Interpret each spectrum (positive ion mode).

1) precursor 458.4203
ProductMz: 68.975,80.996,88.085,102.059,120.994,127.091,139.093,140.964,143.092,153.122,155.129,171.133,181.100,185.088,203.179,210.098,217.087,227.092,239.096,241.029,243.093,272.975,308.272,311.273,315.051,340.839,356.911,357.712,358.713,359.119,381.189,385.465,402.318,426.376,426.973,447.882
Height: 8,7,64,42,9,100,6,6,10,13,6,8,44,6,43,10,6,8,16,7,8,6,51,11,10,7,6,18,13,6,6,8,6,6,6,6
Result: Tentative composition C27H56NO4+. A better scan would help confirm this. Some main peaks are unassigned, so the spectrum may be mixed. Eluted at 46.6 min.

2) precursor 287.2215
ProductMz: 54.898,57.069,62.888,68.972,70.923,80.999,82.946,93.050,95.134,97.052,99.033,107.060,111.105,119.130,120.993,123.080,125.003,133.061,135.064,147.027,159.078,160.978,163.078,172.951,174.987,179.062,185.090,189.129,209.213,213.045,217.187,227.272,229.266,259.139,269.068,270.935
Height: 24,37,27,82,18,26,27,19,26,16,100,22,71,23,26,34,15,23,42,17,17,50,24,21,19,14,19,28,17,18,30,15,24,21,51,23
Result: Tentative composition C16H31O4+. Some main peaks are unassigned, so the spectrum may be mixed. Eluted at 46.6 min.

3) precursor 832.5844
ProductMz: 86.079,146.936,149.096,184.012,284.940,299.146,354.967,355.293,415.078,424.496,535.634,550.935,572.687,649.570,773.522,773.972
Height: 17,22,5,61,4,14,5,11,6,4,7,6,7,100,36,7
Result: Likely the lipid PC 40:7 (C48H82NO8P, [M+H]+). A better scan would help confirm this. (p = 0.71). Eluted at 46.6 min.

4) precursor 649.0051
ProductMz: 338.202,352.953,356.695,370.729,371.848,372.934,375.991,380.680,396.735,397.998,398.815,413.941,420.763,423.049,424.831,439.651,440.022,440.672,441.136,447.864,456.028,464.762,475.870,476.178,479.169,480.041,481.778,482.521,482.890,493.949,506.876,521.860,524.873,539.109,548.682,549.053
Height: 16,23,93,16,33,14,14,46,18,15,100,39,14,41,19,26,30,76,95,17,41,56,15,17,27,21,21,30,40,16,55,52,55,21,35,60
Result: Likely inorganic or metal-containing ion. (p = 0.65). Eluted at 46.6 min.

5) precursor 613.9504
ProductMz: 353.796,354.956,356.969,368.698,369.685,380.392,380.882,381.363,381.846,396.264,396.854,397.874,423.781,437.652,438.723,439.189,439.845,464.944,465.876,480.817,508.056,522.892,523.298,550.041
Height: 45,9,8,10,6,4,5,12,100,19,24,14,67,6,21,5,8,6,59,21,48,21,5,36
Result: Likely inorganic or metal-containing ion. (p = 0.65). Eluted at 46.6 min.

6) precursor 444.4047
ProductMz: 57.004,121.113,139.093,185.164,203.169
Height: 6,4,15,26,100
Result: The ion is C26H54NO4+. A better scan would help confirm this. Some main peaks are unassigned, so the spectrum may be mixed. Eluted at 46.6 min.

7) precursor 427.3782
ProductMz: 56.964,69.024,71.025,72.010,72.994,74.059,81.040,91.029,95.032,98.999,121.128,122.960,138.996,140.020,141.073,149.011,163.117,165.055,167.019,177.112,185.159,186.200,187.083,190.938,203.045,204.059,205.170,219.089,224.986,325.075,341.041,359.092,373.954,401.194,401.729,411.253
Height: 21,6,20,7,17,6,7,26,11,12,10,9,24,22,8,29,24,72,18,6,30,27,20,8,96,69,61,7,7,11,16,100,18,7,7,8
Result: The ion is C26H51O4+. A better scan would help confirm this. Some main peaks are unassigned, so the spectrum may be mixed. Eluted at 46.6 min.

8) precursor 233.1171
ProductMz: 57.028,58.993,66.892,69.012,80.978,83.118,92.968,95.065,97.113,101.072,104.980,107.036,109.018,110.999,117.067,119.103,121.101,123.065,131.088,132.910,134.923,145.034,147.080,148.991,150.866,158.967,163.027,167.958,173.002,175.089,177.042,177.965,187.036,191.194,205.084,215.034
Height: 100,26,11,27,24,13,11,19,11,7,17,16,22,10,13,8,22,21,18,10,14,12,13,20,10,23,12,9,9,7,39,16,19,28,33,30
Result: Mass differences fit C2H4 to 205.084. Eluted at 46.6 min.

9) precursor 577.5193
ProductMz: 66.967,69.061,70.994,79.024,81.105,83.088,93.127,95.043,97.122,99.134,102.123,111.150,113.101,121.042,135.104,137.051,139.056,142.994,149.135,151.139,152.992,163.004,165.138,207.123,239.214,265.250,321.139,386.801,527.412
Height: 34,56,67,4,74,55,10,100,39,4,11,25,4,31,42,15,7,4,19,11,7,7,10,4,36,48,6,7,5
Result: Tentative composition C37H69O4+. Eluted at 46.6 min.

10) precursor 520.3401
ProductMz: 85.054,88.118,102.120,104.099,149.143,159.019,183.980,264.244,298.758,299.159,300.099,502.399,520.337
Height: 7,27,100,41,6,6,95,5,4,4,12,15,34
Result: Tentative composition C26H51NO7P+. A better scan would help confirm this. Some main peaks are unassigned, so the spectrum may be mixed. Eluted at 46.6 min.

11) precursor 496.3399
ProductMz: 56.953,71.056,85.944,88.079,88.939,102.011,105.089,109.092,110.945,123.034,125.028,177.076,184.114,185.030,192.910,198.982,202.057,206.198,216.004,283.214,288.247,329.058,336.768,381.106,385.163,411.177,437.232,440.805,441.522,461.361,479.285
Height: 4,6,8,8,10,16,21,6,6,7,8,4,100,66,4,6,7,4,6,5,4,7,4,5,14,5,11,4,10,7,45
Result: The ion is C24H51NO7P+. A better scan would help confirm this. Some main peaks are unassigned, so the spectrum may be mixed. Eluted at 46.6 min.

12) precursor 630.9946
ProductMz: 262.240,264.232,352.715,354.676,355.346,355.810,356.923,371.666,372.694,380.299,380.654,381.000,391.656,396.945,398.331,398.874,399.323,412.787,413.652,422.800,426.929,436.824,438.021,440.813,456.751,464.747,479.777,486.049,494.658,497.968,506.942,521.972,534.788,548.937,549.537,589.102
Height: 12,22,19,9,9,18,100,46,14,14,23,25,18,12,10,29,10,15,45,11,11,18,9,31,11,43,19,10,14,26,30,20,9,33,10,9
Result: Likely inorganic or metal-containing ion. (p = 0.65). Eluted at 46.6 min.

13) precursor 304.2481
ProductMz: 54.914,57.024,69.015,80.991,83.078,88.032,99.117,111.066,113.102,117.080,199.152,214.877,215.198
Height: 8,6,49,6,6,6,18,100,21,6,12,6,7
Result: Tentative composition C16H34NO4+. Eluted at 46.6 min.

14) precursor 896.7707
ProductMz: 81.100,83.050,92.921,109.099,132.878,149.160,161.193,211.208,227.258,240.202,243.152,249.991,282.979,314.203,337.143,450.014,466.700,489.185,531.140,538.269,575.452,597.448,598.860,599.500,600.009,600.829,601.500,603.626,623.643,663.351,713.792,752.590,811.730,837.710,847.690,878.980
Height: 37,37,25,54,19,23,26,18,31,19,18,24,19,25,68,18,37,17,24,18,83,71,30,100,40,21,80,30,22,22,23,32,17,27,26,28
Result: The ion is C57H102NO6+. Some main peaks are unassigned, so the spectrum may be mixed. Eluted at 46.6 min.

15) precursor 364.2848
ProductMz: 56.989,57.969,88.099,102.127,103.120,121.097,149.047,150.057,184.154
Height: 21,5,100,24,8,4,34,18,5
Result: Tentative composition C22H38NO3+. Some main peaks are unassigned, so the spectrum may be mixed. Eluted at 46.6 min.

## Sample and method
Organism or sample type: Homo sapiens
Acquired on: Orbitrap Eclipse
Run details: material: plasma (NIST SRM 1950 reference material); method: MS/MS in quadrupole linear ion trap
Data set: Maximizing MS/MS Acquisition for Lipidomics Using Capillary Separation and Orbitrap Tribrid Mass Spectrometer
